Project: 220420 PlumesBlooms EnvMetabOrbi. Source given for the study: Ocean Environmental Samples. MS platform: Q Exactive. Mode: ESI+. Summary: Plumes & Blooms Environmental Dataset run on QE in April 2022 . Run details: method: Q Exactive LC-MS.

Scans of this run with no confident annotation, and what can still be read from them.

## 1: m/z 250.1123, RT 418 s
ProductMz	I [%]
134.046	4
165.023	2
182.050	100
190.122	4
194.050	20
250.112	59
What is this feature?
[M+H]+ of C11H15N5S; best candidate, uncertain: N-(3-methylbut-2-enyl)-2-methylsulfanyl-7H-purin-6-amine, CSc1nc(NCC=C(C)C)c2[nH]cnc2n1.
Ranked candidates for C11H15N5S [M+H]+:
N-(3-methylbut-2-enyl)-2-methylsulfanyl-7H-purin-6-amine, CSc1nc(NCC=C(C)C)c2[nH]cnc2n1: 0.61
something else: 0.39
Peak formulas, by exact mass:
250.112: precursor
194.050: C7H8N5S+ (loss of C4H8)
182.050: C6H8N5S+ (loss of C5H8)

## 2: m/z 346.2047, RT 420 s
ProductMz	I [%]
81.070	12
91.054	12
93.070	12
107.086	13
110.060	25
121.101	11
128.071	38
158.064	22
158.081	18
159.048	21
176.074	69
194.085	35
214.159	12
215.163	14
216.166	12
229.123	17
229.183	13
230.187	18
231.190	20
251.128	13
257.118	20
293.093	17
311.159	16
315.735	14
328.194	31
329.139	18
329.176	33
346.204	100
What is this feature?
Best ion formula, uncertain: C17H32NO4S+. The call may need more than this one scan.
Peak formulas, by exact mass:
346.204: precursor
328.194: C17H30NO3S+ (loss of H2O)
229.183: C16H23N+•
214.159: C15H20N+ (loss of C2H12O4S)
194.085: C7H16NO3S+ (loss of C10H16O)
176.074: C7H14NO2S+ (loss of C10H18O2)
159.048: C7H11O2S+ (loss of C10H21NO2)
158.081: C7H12NO3+ (loss of C10H20OS)
158.064: C7H12NOS+ (loss of C10H20O3)
128.071: C6H10NO2+
121.101: C9H13+
110.060: C6H8NO+
107.086: C8H11+
93.070: C7H9+
91.054: C7H7+
81.070: C6H9+

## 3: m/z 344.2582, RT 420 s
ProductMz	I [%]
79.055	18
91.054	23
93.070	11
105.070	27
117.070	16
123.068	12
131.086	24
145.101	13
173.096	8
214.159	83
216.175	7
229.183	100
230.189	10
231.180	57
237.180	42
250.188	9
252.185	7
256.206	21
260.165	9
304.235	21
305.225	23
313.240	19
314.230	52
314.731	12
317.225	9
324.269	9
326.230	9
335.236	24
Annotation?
Best ion formula, uncertain: C22H34NO2+. This scan alone may not settle the call.
Peak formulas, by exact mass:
313.240: C21H31NO+•
260.165: C16H22NO2+ (loss of C6H12)
256.206: C18H26N+ (loss of C4H8O2)
229.183: C16H23N+•
216.175: C15H22N+ (loss of C7H12O2)
214.159: C15H20N+ (loss of C7H14O2)
173.096: C12H13O+ (loss of C10H21NO)
145.101: C11H13+ (loss of C11H21NO2)
131.086: C10H11+
123.068: C7H9NO+•
117.070: C9H9+
105.070: C8H9+
93.070: C7H9+
91.054: C7H7+

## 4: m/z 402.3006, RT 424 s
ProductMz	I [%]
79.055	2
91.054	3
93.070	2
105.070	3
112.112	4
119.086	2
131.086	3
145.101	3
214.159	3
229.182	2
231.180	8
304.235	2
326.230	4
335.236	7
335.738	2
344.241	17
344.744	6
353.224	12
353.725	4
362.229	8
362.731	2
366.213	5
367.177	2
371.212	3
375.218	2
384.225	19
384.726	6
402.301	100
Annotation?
Fragments with one fitting formula: 145.101 C11H13+, 131.086 C10H11+, 119.086 C9H11+, 112.112 C7H14N+, 105.070 C8H9+, 93.070 C7H9+, 91.054 C7H7+, 79.055 C6H7+.

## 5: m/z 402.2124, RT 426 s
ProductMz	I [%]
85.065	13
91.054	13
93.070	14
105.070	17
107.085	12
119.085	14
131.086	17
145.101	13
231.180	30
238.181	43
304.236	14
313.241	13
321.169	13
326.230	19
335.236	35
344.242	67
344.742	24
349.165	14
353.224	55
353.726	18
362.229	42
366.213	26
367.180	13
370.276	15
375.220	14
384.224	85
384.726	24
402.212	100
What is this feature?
Best ion formula, uncertain: C19H32NO8+. This ion alone may not settle the call.

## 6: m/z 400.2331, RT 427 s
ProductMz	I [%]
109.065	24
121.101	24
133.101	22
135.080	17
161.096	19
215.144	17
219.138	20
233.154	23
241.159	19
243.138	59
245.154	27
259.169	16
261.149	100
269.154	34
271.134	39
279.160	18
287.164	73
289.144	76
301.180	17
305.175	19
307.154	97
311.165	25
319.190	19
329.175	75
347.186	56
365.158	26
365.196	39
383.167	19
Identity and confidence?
Likely formula C20H30O7 ([M+NH4]+, ion C20H34NO7+).
Peak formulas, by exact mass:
365.196: C20H29O6+ (loss of H2O + NH3)
347.186: C20H27O5+ (loss of 2 H2O + NH3)
329.175: C20H25O4+ (loss of H9NO3)
319.190: C19H27O4+ (loss of CH7NO3)
311.165: C20H23O3+ (loss of H11NO4)
307.154: C17H23O5+ (loss of C3H11NO2)
305.175: C18H25O4+ (loss of C2H9NO3)
301.180: C19H25O3+ (loss of CH9NO4)
289.144: C17H21O4+ (loss of C3H13NO3)
287.164: C18H23O3+ (loss of C2H11NO4)
279.160: C16H23O4+ (loss of C4H11NO3)
271.134: C17H19O3+ (loss of C3H15NO4)
269.154: C18H21O2+ (loss of C2H13NO5)
259.169: C17H23O2+ (loss of C3H11NO5)
241.159: C17H21O+ (loss of C3H13NO6)
233.154: C15H21O2+ (loss of C5H13NO5)
219.138: C14H19O2+ (loss of C6H15NO5)
215.144: C15H19O+ (loss of C5H15NO6)
161.096: C11H13O+
135.080: C9H11O+
133.101: C10H13+
121.101: C9H13+
109.065: C7H9O+

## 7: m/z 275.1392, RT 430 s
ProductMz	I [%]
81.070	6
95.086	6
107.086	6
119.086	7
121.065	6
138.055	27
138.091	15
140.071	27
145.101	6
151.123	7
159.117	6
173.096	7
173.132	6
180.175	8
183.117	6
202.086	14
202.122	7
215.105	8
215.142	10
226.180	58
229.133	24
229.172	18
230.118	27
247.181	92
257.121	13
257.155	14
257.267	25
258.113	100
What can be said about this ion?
Likely formula C15H18N2O3 ([M+H]+, ion C15H19N2O3+).
Peak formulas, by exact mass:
258.113: C15H16NO3+ (loss of NH3)
230.118: C14H16NO2+ (loss of CH3NO)
229.133: C14H17N2O+ (loss of CH2O2)
202.122: C13H16NO+ (loss of C2H3NO2)
202.086: C12H12NO2+ (loss of C3H7NO)
183.117: C14H15+ (loss of CH4N2O3)
173.132: C13H17+ (loss of C2H2N2O3)
173.096: C12H13O+ (loss of C3H6N2O2)
159.117: C12H15+ (loss of C3H4N2O3)
151.123: C9H15N2+ (loss of C6H4O3)
145.101: C11H13+ (loss of C4H6N2O3)
140.071: C7H10NO2+ (loss of C8H9NO)
138.091: C8H12NO+ (loss of C7H7NO2)
138.055: C7H8NO2+ (loss of C8H11NO)
121.065: C8H9O+ (loss of C7H10N2O2)
119.086: C9H11+ (loss of C6H8N2O3)
107.086: C8H11+ (loss of C7H8N2O3)
95.086: C7H11+ (loss of C8H8N2O3)
81.070: C6H9+ (loss of C9H10N2O3)

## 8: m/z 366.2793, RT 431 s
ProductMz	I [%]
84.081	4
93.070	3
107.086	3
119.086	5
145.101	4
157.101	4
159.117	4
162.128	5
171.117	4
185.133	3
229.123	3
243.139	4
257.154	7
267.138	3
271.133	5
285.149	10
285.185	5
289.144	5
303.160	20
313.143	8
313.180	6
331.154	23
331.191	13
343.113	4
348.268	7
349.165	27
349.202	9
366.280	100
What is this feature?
Neutral losses: H2O to 348.268. Fragments with one fitting formula: 171.117 C13H15+, 162.128 C11H16N+, 159.117 C12H15+, 157.101 C12H13+, 145.101 C11H13+, 119.086 C9H11+, 107.086 C8H11+, 93.070 C7H9+, 84.081 C5H10N+.

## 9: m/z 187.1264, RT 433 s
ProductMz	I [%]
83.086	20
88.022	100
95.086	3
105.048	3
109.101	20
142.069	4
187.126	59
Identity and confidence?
Likely formula C9H18N2S ([M+H]+, ion C9H19N2S+).
Ranked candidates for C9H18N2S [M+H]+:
3-cyclohexyl-1,1-dimethylthiourea, CN(C)C(=S)NC1CCCCC1: 0.38
something else: 0.62
Peak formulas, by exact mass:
187.126: precursor
142.069: C7H12NS+ (loss of C2H7N)
109.101: C8H13+ (loss of CH6N2S)
88.022: C3H6NS+ (loss of C6H13N)
83.086: C6H11+ (loss of C3H8N2S)

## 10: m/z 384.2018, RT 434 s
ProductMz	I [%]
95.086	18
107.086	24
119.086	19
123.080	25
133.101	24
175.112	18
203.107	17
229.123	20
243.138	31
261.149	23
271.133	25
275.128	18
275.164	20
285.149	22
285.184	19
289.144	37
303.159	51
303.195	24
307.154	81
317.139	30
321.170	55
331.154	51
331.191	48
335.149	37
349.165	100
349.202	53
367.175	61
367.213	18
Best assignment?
Likely formula C19H26O7 ([M+NH4]+, ion C19H30NO7+). This scan alone may not settle the call.
Peak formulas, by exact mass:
367.175: C19H27O7+ (loss of NH3)
349.165: C19H25O6+ (loss of H2O + NH3)
335.149: C18H23O6+ (loss of CH7NO)
331.154: C19H23O5+ (loss of 2 H2O + NH3)
321.170: C18H25O5+ (loss of CH5NO2)
317.139: C18H21O5+ (loss of CH9NO2)
307.154: C17H23O5+ (loss of C2H7NO2)
303.159: C18H23O4+ (loss of CH7NO3)
289.144: C17H21O4+ (loss of C2H9NO3)
285.149: C18H21O3+ (loss of CH9NO4)
275.164: C17H23O3+ (loss of C2H7NO4)
275.128: C16H19O4+ (loss of C3H11NO3)
271.133: C17H19O3+ (loss of C2H11NO4)
261.149: C16H21O3+ (loss of C3H9NO4)
243.138: C16H19O2+ (loss of C3H11NO5)
203.107: C13H15O2+ (loss of C6H15NO5)
175.112: C12H15O+
133.101: C10H13+
123.080: C8H11O+
119.086: C9H11+
107.086: C8H11+
95.086: C7H11+

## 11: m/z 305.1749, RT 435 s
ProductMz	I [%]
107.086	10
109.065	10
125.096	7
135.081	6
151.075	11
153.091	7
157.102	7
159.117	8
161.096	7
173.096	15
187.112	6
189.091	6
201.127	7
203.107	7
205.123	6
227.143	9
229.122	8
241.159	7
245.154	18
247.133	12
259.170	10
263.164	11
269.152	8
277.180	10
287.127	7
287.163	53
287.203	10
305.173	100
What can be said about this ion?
The ion is C18H25O4+.
Peak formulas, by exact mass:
305.173: precursor
277.180: C17H25O3+ (loss of CO)
263.164: C16H23O3+ (loss of C2H2O)
259.170: C17H23O2+ (loss of CH2O2)
247.133: C15H19O3+ (loss of C3H6O)
245.154: C16H21O2+ (loss of C2H4O2)
241.159: C17H21O+ (loss of CH2O2 + H2O)
229.122: C15H17O2+ (loss of C3H8O2)
227.143: C16H19O+ (loss of C2H6O3)
205.123: C13H17O2+ (loss of C5H8O2)
203.107: C13H15O2+ (loss of C5H10O2)
201.127: C14H17O+ (loss of C4H8O3)
189.091: C12H13O2+ (loss of C6H12O2)
187.112: C13H15O+ (loss of C5H10O3)
173.096: C12H13O+ (loss of C6H12O3)
161.096: C11H13O+ (loss of C7H12O3)
159.117: C12H15+ (loss of C6H10O4)
157.102: C12H13+ (loss of C6H12O4)
153.091: C9H13O2+ (loss of C9H12O2)
151.075: C9H11O2+ (loss of C9H14O2)
135.081: C9H11O+ (loss of C9H14O3)
125.096: C8H13O+ (loss of C10H12O3)
109.065: C7H9O+ (loss of C11H16O3)
107.086: C8H11+ (loss of C10H14O4)

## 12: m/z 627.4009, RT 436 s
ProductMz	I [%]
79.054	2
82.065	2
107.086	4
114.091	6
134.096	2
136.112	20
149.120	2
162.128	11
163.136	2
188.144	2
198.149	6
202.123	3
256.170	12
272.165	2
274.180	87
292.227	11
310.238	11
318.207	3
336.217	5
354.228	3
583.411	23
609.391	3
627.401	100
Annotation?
Likely formula C36H54N2O7 ([M+H]+, ion C36H55N2O7+).
Peak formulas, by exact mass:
627.401: precursor
583.411: C35H55N2O5+ (loss of CO2)
336.217: C19H30NO4+
310.238: C18H32NO3+
292.227: C18H30NO2+
274.180: C17H24NO2+
256.170: C17H22NO+
198.149: C11H20NO2+
162.128: C11H16N+
136.112: C9H14N+
114.091: C6H12NO+
107.086: C8H11+

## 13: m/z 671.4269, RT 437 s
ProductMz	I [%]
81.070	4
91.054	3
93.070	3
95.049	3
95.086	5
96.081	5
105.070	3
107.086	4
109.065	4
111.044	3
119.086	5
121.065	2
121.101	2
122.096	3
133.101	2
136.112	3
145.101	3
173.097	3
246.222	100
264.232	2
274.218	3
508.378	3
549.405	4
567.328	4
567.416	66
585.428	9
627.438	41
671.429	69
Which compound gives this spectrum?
Neutral losses: CO2 to 627.438. Fragments with one fitting formula: 95.086 C7H11+. Formula candidates: C38H59N2O8+ (score 0.41, explains 97%).

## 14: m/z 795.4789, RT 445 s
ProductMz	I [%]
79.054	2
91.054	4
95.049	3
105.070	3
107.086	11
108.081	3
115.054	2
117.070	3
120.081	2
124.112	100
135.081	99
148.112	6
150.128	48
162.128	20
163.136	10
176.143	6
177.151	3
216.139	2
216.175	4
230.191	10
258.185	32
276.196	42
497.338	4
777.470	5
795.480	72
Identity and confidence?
Fragments with one fitting formula: 162.128 C11H16N+, 150.128 C10H16N+, 148.112 C10H14N+, 135.081 C9H11O+, 124.112 C8H14N+, 107.086 C8H11+.

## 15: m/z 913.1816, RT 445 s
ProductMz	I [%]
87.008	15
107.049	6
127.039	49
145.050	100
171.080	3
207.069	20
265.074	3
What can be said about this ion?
Fragments with one fitting formula: 145.050 C6H9O4+, 127.039 C6H7O3+, 107.049 C7H7O+, 87.008 C3H3O3+.

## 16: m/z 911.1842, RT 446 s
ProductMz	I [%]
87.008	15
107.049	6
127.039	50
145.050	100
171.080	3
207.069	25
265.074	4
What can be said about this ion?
Fragments with one fitting formula: 145.050 C6H9O4+, 127.039 C6H7O3+, 107.049 C7H7O+, 87.008 C3H3O3+.

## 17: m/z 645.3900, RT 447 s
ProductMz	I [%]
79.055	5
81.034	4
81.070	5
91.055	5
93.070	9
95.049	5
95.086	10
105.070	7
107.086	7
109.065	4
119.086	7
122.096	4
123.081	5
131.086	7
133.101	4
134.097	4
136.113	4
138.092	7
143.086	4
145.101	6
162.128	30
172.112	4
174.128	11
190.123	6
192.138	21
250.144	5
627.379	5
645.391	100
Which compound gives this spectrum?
Neutral losses: H2O to 627.379. Formula candidates: C39H53N2O6+ (score 0.67, explains 96%). The first would be C39H52N2O6 as [M+H]+. Assuming C39H53N2O6+: peaks explained: 627.379 C39H51N2O5+, 250.144 C14H20NO3+, 192.138 C12H18NO+, 190.123 C12H16NO+, 174.128 C12H16N+, 172.112 C12H14N+, 162.128 C11H16N+, 145.101 C11H13+, 143.086 C11H11+, 138.092 C8H12NO+, 136.113 C9H14N+, 134.097 C9H12N+, 133.101 C10H13+, 131.086 C10H11+, 123.081 C8H11O+, 122.096 C8H12N+, 119.086 C9H11+, 109.065 C7H9O+, 107.086 C8H11+, 105.070 C8H9+, 95.086 C7H11+, 95.049 C6H7O+, 93.070 C7H9+, 91.055 C7H7+, 81.070 C6H9+, 81.034 C5H5O+, 79.055 C6H7+.

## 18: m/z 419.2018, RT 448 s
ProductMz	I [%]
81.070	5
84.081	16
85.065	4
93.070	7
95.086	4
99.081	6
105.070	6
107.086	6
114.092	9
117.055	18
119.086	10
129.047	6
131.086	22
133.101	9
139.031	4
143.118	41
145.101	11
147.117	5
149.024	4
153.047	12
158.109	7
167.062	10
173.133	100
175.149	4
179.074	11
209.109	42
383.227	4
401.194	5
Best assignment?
Fragments with one fitting formula: 173.133 C13H17+, 147.117 C11H15+, 145.101 C11H13+, 143.118 C7H15N2O+, 133.101 C10H13+, 131.086 C10H11+, 119.086 C9H11+, 117.055 C5H9O3+, 114.092 C6H12NO+, 107.086 C8H11+, 105.070 C8H9+, 99.081 C6H11O+, 93.070 C7H9+, 84.081 C5H10N+.

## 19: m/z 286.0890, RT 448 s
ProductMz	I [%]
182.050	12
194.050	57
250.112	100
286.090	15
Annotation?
Likely formula C11H16ClN5S ([M+H]+, ion C11H17ClN5S+).
Peak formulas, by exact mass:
286.090: precursor
250.112: C11H16N5S+ (loss of HCl)
194.050: C7H8N5S+ (loss of C4H9Cl)
182.050: C6H8N5S+ (loss of C5H9Cl)
